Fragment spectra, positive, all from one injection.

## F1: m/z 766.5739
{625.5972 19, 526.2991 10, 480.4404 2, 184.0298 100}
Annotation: Ion formula probably C44H81NO7P+. Eluted at 19.5 min.

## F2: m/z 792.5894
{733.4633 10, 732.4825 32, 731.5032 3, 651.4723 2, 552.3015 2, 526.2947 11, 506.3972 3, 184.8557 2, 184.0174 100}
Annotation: Ion formula probably C46H83NO7P+. This scan alone may not settle the call. Eluted at 19.9 min.

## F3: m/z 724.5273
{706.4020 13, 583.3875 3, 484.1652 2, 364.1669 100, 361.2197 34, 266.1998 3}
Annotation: Ion formula probably C41H75NO7P+. This scan alone may not settle the call. Eluted at 20.0 min.
Peak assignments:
364.1669 C19H27NO4P+

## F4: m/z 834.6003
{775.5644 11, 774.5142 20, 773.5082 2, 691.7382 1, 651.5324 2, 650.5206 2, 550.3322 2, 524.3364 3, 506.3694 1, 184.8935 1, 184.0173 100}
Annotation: Ion formula probably C48H85NO8P+. This scan alone may not settle the call. Eluted at 20.1 min.

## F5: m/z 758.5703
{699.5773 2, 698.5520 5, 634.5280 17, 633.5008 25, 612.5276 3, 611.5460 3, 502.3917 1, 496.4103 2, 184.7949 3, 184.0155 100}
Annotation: Ion formula probably C42H81NO8P+. This scan alone may not settle the call. Eluted at 20.1 min.
Peak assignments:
184.0155 C7H7NO3P+
633.5008 C39H70O4P+

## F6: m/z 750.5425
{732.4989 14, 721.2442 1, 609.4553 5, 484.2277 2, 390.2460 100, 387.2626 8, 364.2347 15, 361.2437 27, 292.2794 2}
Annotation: Ion formula probably C43H77NO7P+. This scan alone may not settle the call. Eluted at 20.3 min.

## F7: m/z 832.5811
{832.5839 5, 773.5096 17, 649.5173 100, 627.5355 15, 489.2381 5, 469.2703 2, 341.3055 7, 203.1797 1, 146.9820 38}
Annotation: Tentatively the lipid PC 38:4 (C46H84NO8P, [M+Na]+). Eluted at 20.7 min.
Peak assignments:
146.9820 C2H5NaO4P+
341.3055 C21H41O3+
489.2381 C25H39NaO6P+
627.5355 C41H71O4+
773.5096 C43H75NaO8P+ (C3H9N lost)
832.5839 C46H84NNaO8P+ precursor

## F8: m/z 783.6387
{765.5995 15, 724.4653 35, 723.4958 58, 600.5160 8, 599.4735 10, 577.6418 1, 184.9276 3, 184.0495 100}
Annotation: Ion formula probably C45H88N2O6P+. This scan alone may not settle the call. Eluted at 20.7 min.

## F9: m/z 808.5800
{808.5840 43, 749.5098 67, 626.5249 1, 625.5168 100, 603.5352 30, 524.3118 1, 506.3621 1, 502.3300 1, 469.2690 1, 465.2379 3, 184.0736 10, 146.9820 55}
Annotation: Ion formula probably C44H84NNaO8P+. Eluted at 20.9 min.
Peak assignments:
146.9820 C2H5NaO4P+
603.5352 C39H71O4+
749.5098 C41H75NaO8P+ (C3H9N lost)
808.5840 C44H84NNaO8P+ precursor

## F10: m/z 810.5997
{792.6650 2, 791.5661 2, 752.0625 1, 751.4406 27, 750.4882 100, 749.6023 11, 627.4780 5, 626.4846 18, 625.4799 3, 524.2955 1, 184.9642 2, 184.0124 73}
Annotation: Ion formula probably C46H85NO8P+. Some main peaks are unassigned, so the spectrum may be mixed. Eluted at 20.9 min.

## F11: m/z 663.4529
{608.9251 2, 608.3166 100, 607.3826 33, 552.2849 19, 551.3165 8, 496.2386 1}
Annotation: Ion formula C42H64O4P+; adduct and structure open. This scan alone may not settle the call. Some main peaks are unassigned, so the spectrum may be mixed. Eluted at 21.0 min.

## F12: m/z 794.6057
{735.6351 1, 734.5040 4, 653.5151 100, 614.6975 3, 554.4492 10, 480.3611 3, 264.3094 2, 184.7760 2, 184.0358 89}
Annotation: Ion C46H85NO7P+, likely [M+H]+ of C46H84NO7P; structure open. This scan alone may not settle the call. Eluted at 21.0 min.
Peak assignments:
653.5151 C38H72NO5P+•

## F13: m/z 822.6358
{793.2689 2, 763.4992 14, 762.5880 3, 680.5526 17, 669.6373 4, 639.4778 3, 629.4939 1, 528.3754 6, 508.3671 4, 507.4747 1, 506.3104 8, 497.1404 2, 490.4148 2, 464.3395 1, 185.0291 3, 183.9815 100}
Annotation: Ion formula probably C48H89NO7P+. This scan alone may not settle the call. Some main peaks are unassigned, so the spectrum may be mixed. Eluted at 21.5 min.

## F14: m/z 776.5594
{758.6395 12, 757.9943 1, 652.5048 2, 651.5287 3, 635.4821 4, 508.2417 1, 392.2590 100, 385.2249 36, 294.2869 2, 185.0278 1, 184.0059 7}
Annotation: Ion formula probably C45H79NO7P+. This scan alone may not settle the call. Eluted at 21.5 min.
Peak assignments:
385.2249 C23H31NO4+•
392.2590 C26H34NO2+

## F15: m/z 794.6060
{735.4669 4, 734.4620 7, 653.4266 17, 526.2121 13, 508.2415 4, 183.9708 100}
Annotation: Ion formula probably C46H85NO7P+. Some main peaks are unassigned, so the spectrum may be mixed. Eluted at 21.6 min.

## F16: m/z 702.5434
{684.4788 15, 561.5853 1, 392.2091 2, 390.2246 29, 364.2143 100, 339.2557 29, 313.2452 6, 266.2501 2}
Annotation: Ion formula C39H77NO7P+; adduct and structure open. This scan alone may not settle the call. Eluted at 21.7 min.

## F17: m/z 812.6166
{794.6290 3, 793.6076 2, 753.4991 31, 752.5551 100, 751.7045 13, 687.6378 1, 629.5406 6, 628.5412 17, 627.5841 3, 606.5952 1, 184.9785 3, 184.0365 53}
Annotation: Ion formula C46H87NO8P+; adduct and structure open. Eluted at 22.0 min.

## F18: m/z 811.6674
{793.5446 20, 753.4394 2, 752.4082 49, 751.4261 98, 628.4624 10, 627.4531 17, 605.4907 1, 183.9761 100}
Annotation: Ion formula probably C47H92N2O6P+. This scan alone may not settle the call. Some main peaks are unassigned, so the spectrum may be mixed. Eluted at 22.1 min.

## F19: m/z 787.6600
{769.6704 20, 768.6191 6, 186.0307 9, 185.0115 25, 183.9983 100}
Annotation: Ion formula probably C45H90N2O6P+. What was isolated is the M+2 isotope of that ion. Eluted at 22.3 min.

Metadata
Organism: Homo sapiens
Mass spectrometer: LTQ Velos ETD
Clinical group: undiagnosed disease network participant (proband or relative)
Method: LC-MS/MS lipidomics, positive mode
Material: blood plasma
Project: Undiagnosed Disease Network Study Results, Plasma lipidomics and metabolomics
